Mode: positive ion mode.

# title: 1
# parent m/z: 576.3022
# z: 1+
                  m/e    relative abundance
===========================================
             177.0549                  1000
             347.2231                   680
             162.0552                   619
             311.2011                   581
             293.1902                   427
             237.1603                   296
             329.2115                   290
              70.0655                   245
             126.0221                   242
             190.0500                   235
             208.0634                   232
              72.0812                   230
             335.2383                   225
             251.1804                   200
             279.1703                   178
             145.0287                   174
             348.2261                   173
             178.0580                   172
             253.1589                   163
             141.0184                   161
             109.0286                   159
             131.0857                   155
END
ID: Ion formula probably C27H46NO12+. It comes off at 161 s.
Peak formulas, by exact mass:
  m/z 109.0286 C6H5O2+
  m/z 131.0857 C10H11+
  m/z 141.0184 C6H5O4+
  m/z 145.0287 C9H5O2+
  m/z 162.0552 C9H8NO2+
  m/z 177.0549 C10H9O3+
  m/z 190.0500 C10H8NO3+
  m/z 251.1804 C19H23+
  m/z 253.1589 C18H21O+
  m/z 293.1902 C21H25O+
  m/z 311.2011 C21H27O2+
  m/z 335.2383 C24H31O+
  m/z 347.2231 C21H31O4+

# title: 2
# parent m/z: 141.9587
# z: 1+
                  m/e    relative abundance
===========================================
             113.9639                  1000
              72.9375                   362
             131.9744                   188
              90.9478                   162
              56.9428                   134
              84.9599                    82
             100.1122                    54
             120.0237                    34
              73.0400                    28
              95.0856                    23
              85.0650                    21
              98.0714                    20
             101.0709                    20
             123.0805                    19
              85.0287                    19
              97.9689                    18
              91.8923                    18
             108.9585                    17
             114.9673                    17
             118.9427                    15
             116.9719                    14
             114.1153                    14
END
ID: Likely inorganic or metal-containing ion. It comes off at 159 s.

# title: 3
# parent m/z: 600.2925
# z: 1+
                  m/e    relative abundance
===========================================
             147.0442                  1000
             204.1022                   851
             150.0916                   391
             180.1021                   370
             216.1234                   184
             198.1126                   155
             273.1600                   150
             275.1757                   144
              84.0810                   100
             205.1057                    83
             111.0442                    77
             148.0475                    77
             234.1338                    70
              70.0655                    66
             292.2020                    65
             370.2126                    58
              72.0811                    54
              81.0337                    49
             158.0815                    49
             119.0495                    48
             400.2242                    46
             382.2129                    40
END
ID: Likely formula C31H41N3O9 ([M+H]+, ion C31H42N3O9+). It comes off at 156 s.
Peak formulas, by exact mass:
  m/z 70.0655 C4H8N+
  m/z 72.0811 C4H10N+
  m/z 81.0337 C5H5O+
  m/z 84.0810 C5H10N+
  m/z 111.0442 C6H7O2+
  m/z 119.0495 C8H7O+
  m/z 147.0442 C9H7O2+
  m/z 150.0916 C9H12NO+
  m/z 158.0815 C7H12NO3+
  m/z 180.1021 C10H14NO2+
  m/z 198.1126 C10H16NO3+
  m/z 204.1022 C12H14NO2+
  m/z 216.1234 C10H18NO4+
  m/z 234.1338 C10H20NO5+
  m/z 273.1600 C16H21N2O2+
  m/z 275.1757 C16H23N2O2+
  m/z 292.2020 C16H26N3O2+
  m/z 370.2126 C21H28N3O3+
  m/z 382.2129 C22H28N3O3+
  m/z 400.2242 C22H30N3O4+

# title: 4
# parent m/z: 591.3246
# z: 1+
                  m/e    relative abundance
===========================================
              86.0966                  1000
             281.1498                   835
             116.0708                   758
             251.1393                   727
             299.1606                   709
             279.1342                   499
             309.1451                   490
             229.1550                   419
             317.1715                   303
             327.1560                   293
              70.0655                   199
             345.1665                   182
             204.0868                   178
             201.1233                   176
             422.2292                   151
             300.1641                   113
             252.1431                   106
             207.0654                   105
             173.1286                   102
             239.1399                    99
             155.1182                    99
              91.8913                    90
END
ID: Likely formula C26H46N4O11 ([M+H]+, ion C26H47N4O11+). It comes off at 155 s.
Peak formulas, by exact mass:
  m/z 70.0655 C4H8N+
  m/z 86.0966 C5H12N+
  m/z 116.0708 C5H10NO2+
  m/z 155.1182 C8H15N2O+
  m/z 173.1286 C8H17N2O2+
  m/z 201.1233 C9H17N2O3+
  m/z 204.0868 C8H14NO5+
  m/z 207.0654 C11H11O4+
  m/z 229.1550 C11H21N2O3+
  m/z 239.1399 C12H19N2O3+
  m/z 251.1393 C13H19N2O3+
  m/z 279.1342 C14H19N2O4+
  m/z 281.1498 C14H21N2O4+
  m/z 299.1606 C14H23N2O5+
  m/z 309.1451 C15H21N2O5+
  m/z 317.1715 C14H25N2O6+
  m/z 327.1560 C15H23N2O6+
  m/z 345.1665 C15H25N2O7+
  m/z 422.2292 C23H34O7+•

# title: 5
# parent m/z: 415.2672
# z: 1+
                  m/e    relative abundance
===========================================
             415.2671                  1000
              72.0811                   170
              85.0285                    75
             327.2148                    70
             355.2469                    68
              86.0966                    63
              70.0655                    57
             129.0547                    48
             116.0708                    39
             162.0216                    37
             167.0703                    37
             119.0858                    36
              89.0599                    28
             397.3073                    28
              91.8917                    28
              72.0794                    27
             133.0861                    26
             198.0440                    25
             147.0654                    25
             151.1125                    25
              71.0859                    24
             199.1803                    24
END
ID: Neutral losses: C2H4O2 to 355.2469. By mass alone: 151.1125 C10H15O+, 147.0654 C6H11O4+, 133.0861 C6H13O3+, 129.0547 C6H9O3+, 119.0858 C9H11+, 116.0708 C5H10NO2+, 89.0599 C4H9O2+, 86.0966 C5H12N+, 85.0285 C4H5O2+, 72.0811 C4H10N+, 71.0859 C5H11+, 70.0655 C4H8N+. Often a marker: 133.0861 (polyethylene glycol unit), 89.0599 (polyethylene glycol unit), 86.0966 (leucine or isoleucine immonium); isomers are possible. It comes off at 156 s.

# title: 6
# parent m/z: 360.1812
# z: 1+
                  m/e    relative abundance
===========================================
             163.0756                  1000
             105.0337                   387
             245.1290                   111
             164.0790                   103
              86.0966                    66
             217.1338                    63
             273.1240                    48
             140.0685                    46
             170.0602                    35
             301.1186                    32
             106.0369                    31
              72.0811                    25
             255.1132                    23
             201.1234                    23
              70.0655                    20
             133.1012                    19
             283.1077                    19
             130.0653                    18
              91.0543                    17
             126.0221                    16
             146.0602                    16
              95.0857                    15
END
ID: Tentatively Di(propylene glycol) dibenzoate, CC(COCC(C)OC(=O)c1ccccc1)OC(=O)c1ccccc1 (C20H22O5, [M+NH4]+). Likely class: Benzene and substituted derivatives. It comes off at 154 s.
Peak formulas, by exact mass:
  m/z 105.0337 C7H5O+
  m/z 163.0756 C10H11O2+ loss of C10H15NO3
Ranked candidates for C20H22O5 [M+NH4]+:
  0.60 Di(propylene glycol) dibenzoate, CC(COCC(C)OC(=O)c1ccccc1)OC(=O)c1ccccc1
  0.14 2-(2-benzoyloxypropoxy)propyl benzoate, CC(COC(=O)c1ccccc1)OCC(C)OC(=O)c1ccccc1
  0.06 2-(1-benzoyloxypropan-2-yloxy)propyl benzoate, CC(COC(=O)c1ccccc1)OC(C)COC(=O)c1ccccc1
  0.04 3-(3-benzoyloxypropoxy)propyl benzoate, O=C(OCCCOCCCOC(=O)c1ccccc1)c1ccccc1
  0.16 something else

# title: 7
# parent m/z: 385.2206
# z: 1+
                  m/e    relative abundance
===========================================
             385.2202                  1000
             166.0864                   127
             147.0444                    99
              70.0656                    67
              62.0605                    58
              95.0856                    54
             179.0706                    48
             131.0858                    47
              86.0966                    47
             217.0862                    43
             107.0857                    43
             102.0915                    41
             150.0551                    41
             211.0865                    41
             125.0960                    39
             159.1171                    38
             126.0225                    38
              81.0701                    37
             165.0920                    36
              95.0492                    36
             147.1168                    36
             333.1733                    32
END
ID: By mass alone: 159.1171 C12H15+, 147.1168 C11H15+, 131.0858 C10H11+, 125.0960 C8H13O+, 107.0857 C8H11+, 102.0915 C5H12NO+, 95.0856 C7H11+, 95.0492 C6H7O+, 86.0966 C5H12N+, 81.0701 C6H9+, 70.0656 C4H8N+, 62.0605 C2H8NO+. Often a marker: 86.0966 (leucine or isoleucine immonium), 70.0656 (proline immonium); isomers are possible. It comes off at 163 s.

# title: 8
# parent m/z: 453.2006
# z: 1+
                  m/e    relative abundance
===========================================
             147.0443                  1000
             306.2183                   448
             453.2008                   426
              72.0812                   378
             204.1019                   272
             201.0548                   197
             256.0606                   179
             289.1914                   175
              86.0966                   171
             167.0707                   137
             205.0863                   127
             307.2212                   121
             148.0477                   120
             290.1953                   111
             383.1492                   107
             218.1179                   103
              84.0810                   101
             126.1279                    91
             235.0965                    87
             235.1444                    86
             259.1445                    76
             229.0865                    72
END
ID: Likely formula C23H30N2O6 ([M+Na]+, ion C23H30N2NaO6+). Likely class: Phenols. This ion alone may not settle the call. It comes off at 165 s.
Peak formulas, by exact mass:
  m/z 72.0812 C4H10N+
  m/z 84.0810 C5H10N+
  m/z 86.0966 C5H12N+
  m/z 126.1279 C8H16N+
  m/z 147.0443 C9H7O2+
  m/z 167.0707 C9H11O3+
  m/z 201.0548 C12H9O3+
  m/z 204.1019 C12H14NO2+
  m/z 205.0863 C12H13O3+
  m/z 218.1179 C13H16NO2+
  m/z 229.0865 C14H13O3+
  m/z 235.0965 C13H15O4+
  m/z 235.1444 C13H19N2O2+
  m/z 256.0606 C14H10NO4+ loss of C9H20NNaO2
  m/z 259.1445 C15H19N2O2+ loss of C8H11NaO4
  m/z 289.1914 C17H25N2O2+ loss of C6H5NaO4
  m/z 383.1492 C22H23O6+ loss of CH7N2Na
  m/z 453.2008 precursor

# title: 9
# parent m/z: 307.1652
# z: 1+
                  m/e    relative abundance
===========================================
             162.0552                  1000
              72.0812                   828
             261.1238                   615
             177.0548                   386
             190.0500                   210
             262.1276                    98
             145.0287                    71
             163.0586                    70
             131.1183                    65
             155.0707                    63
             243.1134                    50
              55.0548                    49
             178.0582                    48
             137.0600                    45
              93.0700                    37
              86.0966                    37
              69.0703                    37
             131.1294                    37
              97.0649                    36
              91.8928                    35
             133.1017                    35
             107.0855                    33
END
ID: Ion formula probably C16H23N2O4+. This scan alone may not settle the call. It comes off at 156 s.
Peak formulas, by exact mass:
  m/z 55.0548 C4H7+
  m/z 72.0812 C4H10N+
  m/z 131.1183 C6H15N2O+ loss of C10H8O3
  m/z 137.0600 C8H9O2+ loss of C8H14N2O2
  m/z 145.0287 C9H5O2+ loss of C7H18N2O2
  m/z 155.0707 C8H11O3+ loss of C8H12N2O
  m/z 162.0552 C9H8NO2+ loss of C7H15NO2
  m/z 177.0548 C10H9O3+ loss of C6H14N2O
  m/z 190.0500 C10H8NO3+ loss of C6H15NO
  m/z 243.1134 C14H15N2O2+ loss of C2H8O2
  m/z 261.1238 C14H17N2O3+ loss of C2H6O

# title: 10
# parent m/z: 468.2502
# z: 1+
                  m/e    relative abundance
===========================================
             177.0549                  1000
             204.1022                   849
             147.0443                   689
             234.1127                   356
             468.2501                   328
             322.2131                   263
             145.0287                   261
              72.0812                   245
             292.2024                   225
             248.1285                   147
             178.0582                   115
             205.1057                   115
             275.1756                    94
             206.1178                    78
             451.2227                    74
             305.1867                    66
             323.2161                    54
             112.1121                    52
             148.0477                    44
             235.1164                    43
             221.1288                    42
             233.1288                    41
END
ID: Tentatively COc1cc(C=CC(=O)NCCCCN(CCCN)C(=O)C=Cc2ccc(O)cc2)ccc1O or a related isomer (C26H33N3O5, [M+H]+). Likely class: Cinnamic acids and derivatives. It comes off at 164 s.
Peak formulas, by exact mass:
  m/z 72.0812 C4H10N+
  m/z 112.1121 C7H14N+
  m/z 145.0287 C9H5O2+
  m/z 147.0443 C9H7O2+
  m/z 177.0549 C10H9O3+
  m/z 204.1022 C12H14NO2+
  m/z 206.1178 C12H16NO2+
  m/z 221.1288 C12H17N2O2+
  m/z 233.1288 C13H17N2O2+
  m/z 234.1127 C13H16NO3+
  m/z 248.1285 C14H18NO3+
  m/z 275.1756 C16H23N2O2+ loss of C10H11NO3
  m/z 292.2024 C16H26N3O2+ loss of C10H8O3
  m/z 305.1867 C17H25N2O3+ loss of C9H9NO2
  m/z 322.2131 C17H28N3O3+ loss of C9H6O2
  m/z 451.2227 C26H31N2O5+ loss of NH3
  m/z 468.2501 precursor
Ranked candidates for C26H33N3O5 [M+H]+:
  0.12 COc1cc(C=CC(=O)NCCCCN(CCCN)C(=O)C=Cc2ccc(O)cc2)ccc1O
  0.11 COc1cc(C=CC(=O)NCCCCNCCCNC(=O)C=Cc2ccc(O)cc2)ccc1O
  0.10 COc1cc(C=CC(=O)N(CCCCN)CCCNC(=O)C=Cc2ccc(O)cc2)ccc1O
  0.05 COc1cc(C=CC(=O)NCCCNCCCCNC(=O)C=Cc2ccc(O)cc2)ccc1O
  0.62 something else

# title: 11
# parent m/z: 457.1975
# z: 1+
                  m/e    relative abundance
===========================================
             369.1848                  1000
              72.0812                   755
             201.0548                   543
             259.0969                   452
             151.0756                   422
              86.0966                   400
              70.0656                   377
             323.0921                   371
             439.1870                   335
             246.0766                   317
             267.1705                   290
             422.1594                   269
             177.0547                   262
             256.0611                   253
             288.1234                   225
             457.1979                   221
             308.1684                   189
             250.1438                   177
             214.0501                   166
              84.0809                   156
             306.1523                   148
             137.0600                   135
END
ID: Likely formula C24H28N2O7 ([M+H]+, ion C24H29N2O7+). This scan alone may not settle the call. It comes off at 158 s.
Peak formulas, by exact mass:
  m/z 70.0656 C4H8N+
  m/z 72.0812 C4H10N+
  m/z 84.0809 C5H10N+
  m/z 86.0966 C5H12N+
  m/z 137.0600 C8H9O2+
  m/z 151.0756 C9H11O2+
  m/z 177.0547 C10H9O3+
  m/z 201.0548 C12H9O3+
  m/z 214.0501 C12H8NO3+
  m/z 246.0766 C13H12NO4+
  m/z 250.1438 C14H20NO3+
  m/z 256.0611 C14H10NO4+
  m/z 259.0969 C15H15O4+ loss of C9H14N2O3
  m/z 267.1705 C14H23N2O3+ loss of C10H6O4
  m/z 288.1234 C16H18NO4+ loss of C8H11NO3
  m/z 323.0921 C19H15O5+ loss of C5H14N2O2
  m/z 422.1594 C24H24NO6+ loss of H2O + NH3
  m/z 439.1870 C24H27N2O6+ loss of H2O
  m/z 457.1979 precursor
Ranked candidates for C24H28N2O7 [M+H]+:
  0.11 COc1cc(C2c3cc(O)c(OC)cc3C=C(C(=O)O)C2C(=O)NCCCCN)ccc1O (in silico)
  0.89 something else

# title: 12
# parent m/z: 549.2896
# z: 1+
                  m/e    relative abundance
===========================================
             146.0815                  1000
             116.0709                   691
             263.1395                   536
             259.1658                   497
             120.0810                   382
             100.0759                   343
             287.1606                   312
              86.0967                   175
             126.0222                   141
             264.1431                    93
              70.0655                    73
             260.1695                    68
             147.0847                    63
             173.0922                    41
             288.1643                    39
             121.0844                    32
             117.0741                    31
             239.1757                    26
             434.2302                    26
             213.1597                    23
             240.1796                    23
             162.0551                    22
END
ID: By mass alone: 146.0815 C6H12NO3+, 120.0810 C8H10N+, 116.0709 C5H10NO2+, 100.0759 C5H10NO+, 86.0967 C5H12N+, 70.0655 C4H8N+. Often a marker: 120.0810 (phenylalanine immonium), 86.0967 (leucine or isoleucine immonium); isomers are possible. It comes off at 166 s.

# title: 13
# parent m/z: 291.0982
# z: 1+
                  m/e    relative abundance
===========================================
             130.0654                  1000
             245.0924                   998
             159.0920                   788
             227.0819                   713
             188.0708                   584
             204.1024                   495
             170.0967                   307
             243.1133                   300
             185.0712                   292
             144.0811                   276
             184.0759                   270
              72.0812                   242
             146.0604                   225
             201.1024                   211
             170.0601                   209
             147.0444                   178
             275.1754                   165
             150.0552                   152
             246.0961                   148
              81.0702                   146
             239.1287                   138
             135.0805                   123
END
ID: Tentatively Malonyltryptophan, O=C(O)CC(=O)NC(Cc1c[nH]c2ccccc12)C(=O)O (C14H14N2O5, [M+H]+). Likely class: Carboxylic acids and derivatives. It comes off at 161 s.
Peak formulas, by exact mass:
  m/z 72.0812 C4H10N+
  m/z 81.0702 C6H9+
  m/z 130.0654 C9H8N+ loss of C5H7NO5
  m/z 135.0805 C9H11O+ loss of C5H4N2O4
  m/z 144.0811 C10H10N+ loss of C4H5NO5
  m/z 146.0604 C9H8NO+ loss of C5H7NO4
  m/z 147.0444 C9H7O2+ loss of C5H8N2O3
  m/z 150.0552 C8H8NO2+ loss of C6H7NO3
  m/z 159.0920 C10H11N2+ loss of C4H4O5
  m/z 170.0601 C11H8NO+ loss of C3H7NO4
  m/z 170.0967 C12H12N+ loss of C2H3NO5
  m/z 184.0759 C12H10NO+ loss of C2H5NO4
  m/z 185.0712 C11H9N2O+ loss of C3H6O4
  m/z 188.0708 C11H10NO2+ loss of C3H5NO3
  m/z 201.1024 C12H13N2O+ loss of C2H2O4
  m/z 204.1024 C12H14NO2+ loss of C2HNO3
  m/z 227.0819 C13H11N2O2+ loss of CH2O2 + H2O
  m/z 245.0924 C13H13N2O3+ loss of CH2O2
Ranked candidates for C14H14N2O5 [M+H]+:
  0.66 Malonyltryptophan, O=C(O)CC(=O)NC(Cc1c[nH]c2ccccc12)C(=O)O
  0.34 something else

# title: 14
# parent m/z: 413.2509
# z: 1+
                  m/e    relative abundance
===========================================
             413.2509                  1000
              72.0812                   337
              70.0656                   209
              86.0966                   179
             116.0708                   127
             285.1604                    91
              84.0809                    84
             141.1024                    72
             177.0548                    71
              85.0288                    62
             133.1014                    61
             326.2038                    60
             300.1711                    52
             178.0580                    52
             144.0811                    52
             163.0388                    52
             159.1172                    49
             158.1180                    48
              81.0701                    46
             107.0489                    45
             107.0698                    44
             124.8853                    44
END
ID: By mass alone: 159.1172 C12H15+, 158.1180 C8H16NO2+, 144.0811 C10H10N+, 141.1024 C7H13N2O+, 133.1014 C10H13+, 116.0708 C5H10NO2+, 107.0489 C7H7O+, 86.0966 C5H12N+, 85.0288 C4H5O2+, 84.0809 C5H10N+, 81.0701 C6H9+, 72.0812 C4H10N+, 70.0656 C4H8N+. Often a marker: 86.0966 (leucine or isoleucine immonium), 84.0809 (lysine or pipecolate immonium), 70.0656 (proline immonium); isomers are possible. Formula candidates: C18H33N6O5+ (88% of fragment height). It comes off at 163 s.

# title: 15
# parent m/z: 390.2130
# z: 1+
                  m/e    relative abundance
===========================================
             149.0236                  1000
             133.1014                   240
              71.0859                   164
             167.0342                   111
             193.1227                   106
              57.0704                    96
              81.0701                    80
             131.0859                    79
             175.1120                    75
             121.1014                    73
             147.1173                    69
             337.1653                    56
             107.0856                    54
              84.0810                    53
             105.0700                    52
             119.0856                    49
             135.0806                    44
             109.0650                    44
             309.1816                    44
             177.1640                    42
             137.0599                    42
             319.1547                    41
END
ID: Ion formula probably C18H32NO8+. This spectrum alone may not be enough to confirm it. It comes off at 166 s.
Peak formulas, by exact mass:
  m/z 57.0704 C4H9+
  m/z 71.0859 C5H11+
  m/z 81.0701 C6H9+
  m/z 105.0700 C8H9+
  m/z 107.0856 C8H11+
  m/z 109.0650 C7H9O+
  m/z 119.0856 C9H11+
  m/z 121.1014 C9H13+
  m/z 131.0859 C10H11+
  m/z 133.1014 C10H13+
  m/z 135.0806 C9H11O+
  m/z 137.0599 C8H9O2+
  m/z 147.1173 C11H15+
  m/z 149.0236 C8H5O3+
  m/z 167.0342 C8H7O4+
  m/z 175.1120 C12H15O+
  m/z 177.1640 C13H21+
  m/z 193.1227 C12H17O2+ loss of C6H15NO6
  m/z 319.1547 C18H23O5+ loss of H9NO3
  m/z 337.1653 C18H25O6+ loss of 2 H2O + NH3

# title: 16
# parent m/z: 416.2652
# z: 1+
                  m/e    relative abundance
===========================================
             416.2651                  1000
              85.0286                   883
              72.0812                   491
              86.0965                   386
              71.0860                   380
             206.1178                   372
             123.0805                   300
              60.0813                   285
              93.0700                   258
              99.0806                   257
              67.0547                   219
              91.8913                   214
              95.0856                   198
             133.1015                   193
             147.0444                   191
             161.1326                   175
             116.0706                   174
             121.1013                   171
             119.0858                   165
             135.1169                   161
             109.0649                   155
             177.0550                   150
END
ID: Tentatively the lipid CAR 14:2;O3 (C21H37NO7, [M+H]+). This scan alone may not settle the call. It comes off at 167 s.
Peak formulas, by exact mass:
  m/z 60.0813 C3H10N+
  m/z 67.0547 C5H7+
  m/z 71.0860 C5H11+
  m/z 72.0812 C4H10N+
  m/z 85.0286 C4H5O2+
  m/z 86.0965 C5H12N+
  m/z 93.0700 C7H9+
  m/z 95.0856 C7H11+
  m/z 99.0806 C6H11O+
  m/z 109.0649 C7H9O+
  m/z 116.0706 C5H10NO2+
  m/z 119.0858 C9H11+
  m/z 121.1013 C9H13+
  m/z 123.0805 C8H11O+
  m/z 133.1015 C10H13+
  m/z 135.1169 C10H15+
  m/z 147.0444 C9H7O2+
  m/z 161.1326 C12H17+
  m/z 177.0550 C10H9O3+
  m/z 206.1178 C12H16NO2+
  m/z 416.2651 precursor

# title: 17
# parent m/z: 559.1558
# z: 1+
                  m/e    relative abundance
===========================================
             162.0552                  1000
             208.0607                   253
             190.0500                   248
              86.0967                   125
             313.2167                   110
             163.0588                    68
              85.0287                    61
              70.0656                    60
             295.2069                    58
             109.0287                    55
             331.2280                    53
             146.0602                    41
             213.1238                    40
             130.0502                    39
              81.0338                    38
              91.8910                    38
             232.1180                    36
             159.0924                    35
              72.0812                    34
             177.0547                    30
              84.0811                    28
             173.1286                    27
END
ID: By mass alone: 109.0287 C6H5O2+, 86.0967 C5H12N+, 85.0287 C4H5O2+, 70.0656 C4H8N+. It comes off at 162 s.

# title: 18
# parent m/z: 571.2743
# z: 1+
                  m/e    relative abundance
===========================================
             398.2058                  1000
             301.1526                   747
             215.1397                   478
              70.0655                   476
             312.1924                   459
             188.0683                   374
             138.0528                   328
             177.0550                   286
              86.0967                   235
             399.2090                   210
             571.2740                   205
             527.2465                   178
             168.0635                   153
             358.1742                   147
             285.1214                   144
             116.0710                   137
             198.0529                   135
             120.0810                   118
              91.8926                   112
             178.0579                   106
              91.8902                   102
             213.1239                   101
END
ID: Likely formula C27H40N4O8 ([M+Na]+, ion C27H40N4NaO8+). Likely class: Carboxylic acids and derivatives. This ion alone may not settle the call. It comes off at 167 s.
Peak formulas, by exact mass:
  m/z 70.0655 C4H8N+
  m/z 86.0967 C5H12N+
  m/z 116.0710 C5H10NO2+
  m/z 120.0810 C8H10N+
  m/z 138.0528 C5H9NNaO2+
  m/z 168.0635 C6H11NNaO3+
  m/z 177.0550 C10H9O3+
  m/z 188.0683 C9H11NNaO2+
  m/z 198.0529 C10H9NNaO2+
  m/z 213.1239 C10H17N2O3+
  m/z 215.1397 C10H19N2O3+
  m/z 285.1214 C14H18N2NaO3+
  m/z 301.1526 C15H22N2NaO3+
  m/z 312.1924 C15H26N3O4+
  m/z 358.1742 C17H25N3NaO4+
  m/z 398.2058 C20H29N3NaO4+ loss of C7H11NO4
  m/z 571.2740 precursor

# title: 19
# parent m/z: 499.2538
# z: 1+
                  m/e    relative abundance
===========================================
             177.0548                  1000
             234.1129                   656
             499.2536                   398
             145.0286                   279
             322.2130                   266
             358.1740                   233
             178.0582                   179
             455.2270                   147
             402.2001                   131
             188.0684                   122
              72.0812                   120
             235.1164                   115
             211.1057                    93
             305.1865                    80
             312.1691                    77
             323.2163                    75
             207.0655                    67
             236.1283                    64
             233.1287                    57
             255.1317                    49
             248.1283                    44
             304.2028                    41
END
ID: Likely formula C24H36N4O6 ([M+Na]+, ion C24H36N4NaO6+). This scan alone may not settle the call. It comes off at 165 s.
Peak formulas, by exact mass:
  m/z 72.0812 C4H10N+
  m/z 145.0286 C9H5O2+
  m/z 177.0548 C10H9O3+
  m/z 188.0684 C9H11NNaO2+
  m/z 207.0655 C11H11O4+
  m/z 211.1057 C8H16N2NaO3+
  m/z 233.1287 C13H17N2O2+
  m/z 234.1129 C13H16NO3+
  m/z 236.1283 C13H18NO3+
  m/z 248.1283 C14H18NO3+
  m/z 255.1317 C10H20N2NaO4+
  m/z 304.2028 C17H26N3O2+ loss of C7H10NNaO4
  m/z 305.1865 C17H25N2O3+ loss of C7H11N2NaO3
  m/z 312.1691 C16H23N3NaO2+ loss of C8H13NO4
  m/z 322.2130 C17H28N3O3+ loss of C7H8NNaO3
  m/z 358.1740 C17H25N3NaO4+ loss of C7H11NO2
  m/z 402.2001 C19H29N3NaO5+ loss of C5H7NO
  m/z 455.2270 C22H32N4NaO5+ loss of C2H4O
  m/z 499.2536 precursor
Ranked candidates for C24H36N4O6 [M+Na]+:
  0.08 CCC(C)C(N)C(=O)NC(C(=O)NC(Cc1ccccc1)C(=O)N1CCCC1C(=O)O)C(C)O (in silico)
  0.03 CCC(C)C(NC(=O)C(N)C(C)O)C(=O)NC(Cc1ccccc1)C(=O)N1CCCC1C(=O)O (in silico)
  0.89 something else

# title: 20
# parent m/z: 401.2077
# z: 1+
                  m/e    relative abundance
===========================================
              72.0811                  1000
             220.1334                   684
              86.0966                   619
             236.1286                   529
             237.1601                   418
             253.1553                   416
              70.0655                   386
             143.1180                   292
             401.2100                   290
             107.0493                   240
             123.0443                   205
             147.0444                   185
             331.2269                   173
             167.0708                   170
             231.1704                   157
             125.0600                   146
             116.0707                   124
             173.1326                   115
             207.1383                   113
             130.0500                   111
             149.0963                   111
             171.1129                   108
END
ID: Likely formula C22H28N2O5 ([M+H]+, ion C22H29N2O5+). It comes off at 162 s.
Peak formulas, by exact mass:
  m/z 70.0655 C4H8N+
  m/z 72.0811 C4H10N+
  m/z 86.0966 C5H12N+
  m/z 107.0493 C7H7O+
  m/z 116.0707 C5H10NO2+
  m/z 123.0443 C7H7O2+
  m/z 125.0600 C7H9O2+
  m/z 130.0500 C5H8NO3+
  m/z 143.1180 C7H15N2O+
  m/z 147.0444 C9H7O2+
  m/z 149.0963 C10H13O+
  m/z 167.0708 C9H11O3+
  m/z 171.1129 C8H15N2O2+
  m/z 173.1326 C13H17+
  m/z 207.1383 C13H19O2+ loss of C9H10N2O3
  m/z 220.1334 C13H18NO2+ loss of C9H11NO3
  m/z 231.1704 C11H23N2O3+ loss of C11H6O2
  m/z 236.1286 C13H18NO3+ loss of C9H11NO2
  m/z 237.1601 C13H21N2O2+ loss of C9H8O3
  m/z 253.1553 C13H21N2O3+ loss of C9H8O2
  m/z 401.2100 precursor
Ranked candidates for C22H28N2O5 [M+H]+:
  0.22 O=C(CCc1ccc(O)cc1)NCCCCNC(=O)CCc1ccc(O)c(O)c1 (in silico)
  0.78 something else

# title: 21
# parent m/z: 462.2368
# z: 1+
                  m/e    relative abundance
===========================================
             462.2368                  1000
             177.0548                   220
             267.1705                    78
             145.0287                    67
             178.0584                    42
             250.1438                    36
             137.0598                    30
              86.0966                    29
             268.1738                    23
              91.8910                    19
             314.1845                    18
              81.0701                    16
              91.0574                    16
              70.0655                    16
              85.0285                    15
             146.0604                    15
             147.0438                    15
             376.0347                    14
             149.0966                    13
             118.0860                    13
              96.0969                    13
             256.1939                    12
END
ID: Likely formula C25H33N3O4 ([M+Na]+, ion C25H33N3NaO4+). This ion alone may not settle the call. It comes off at 157 s.
Peak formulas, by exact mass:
  m/z 70.0655 C4H8N+
  m/z 81.0701 C6H9+
  m/z 85.0285 C4H5O2+
  m/z 86.0966 C5H12N+
  m/z 118.0860 C5H12NO2+
  m/z 137.0598 C8H9O2+
  m/z 145.0287 C9H5O2+
  m/z 146.0604 C9H8NO+
  m/z 147.0438 C9H7O2+
  m/z 149.0966 C10H13O+
  m/z 177.0548 C10H9O3+
  m/z 250.1438 C14H20NO3+
  m/z 267.1705 C14H23N2O3+ loss of C11H10NNaO
  m/z 314.1845 C16H25N3NaO2+ loss of C9H8O2
  m/z 462.2368 precursor

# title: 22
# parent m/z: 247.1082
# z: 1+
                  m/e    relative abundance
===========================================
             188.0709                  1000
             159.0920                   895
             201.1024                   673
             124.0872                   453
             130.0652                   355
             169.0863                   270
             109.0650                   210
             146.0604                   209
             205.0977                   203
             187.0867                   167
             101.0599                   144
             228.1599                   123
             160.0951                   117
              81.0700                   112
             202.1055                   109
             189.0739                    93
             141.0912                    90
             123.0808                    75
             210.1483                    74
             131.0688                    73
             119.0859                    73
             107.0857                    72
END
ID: Tentatively N-Acetyltryptophan, CC(=O)NC(Cc1c[nH]c2ccccc12)C(=O)O (C13H14N2O3, [M+H]+). Likely class: Carboxylic acids and derivatives. It comes off at 164 s.
Peak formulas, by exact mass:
  m/z 81.0700 C6H9+ loss of C7H6N2O3
  m/z 101.0599 C5H9O2+ loss of C8H6N2O
  m/z 107.0857 C8H11+ loss of C5H4N2O3
  m/z 109.0650 C7H9O+ loss of C6H6N2O2
  m/z 119.0859 C9H11+ loss of C4H4N2O3
  m/z 123.0808 C8H11O+ loss of C5H4N2O2
  m/z 130.0652 C9H8N+ loss of C4H7NO3
  m/z 146.0604 C9H8NO+ loss of C4H7NO2
  m/z 159.0920 C10H11N2+ loss of C3H4O3
  m/z 169.0863 C9H13O3+ loss of C4H2N2
  m/z 187.0867 C11H11N2O+ loss of C2H4O2
  m/z 188.0709 C11H10NO2+ loss of C2H5NO
  m/z 201.1024 C12H13N2O+ loss of CH2O2
  m/z 205.0977 C11H13N2O2+ loss of C2H2O
Ranked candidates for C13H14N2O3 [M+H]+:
  0.54 N-Acetyltryptophan, CC(=O)NC(Cc1c[nH]c2ccccc12)C(=O)O
  0.46 something else

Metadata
Species: Mus musculus
Mass spectrometer: Q Exactive
Study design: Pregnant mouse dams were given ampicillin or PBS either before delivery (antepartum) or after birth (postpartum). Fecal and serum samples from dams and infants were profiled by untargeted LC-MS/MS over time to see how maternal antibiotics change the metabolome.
Method: C18 positive mode DDA Q Exactive
Material: feces
Title: Maternal Infant Mouse Antibiotics
Tags: antibiotics, milk
Accession: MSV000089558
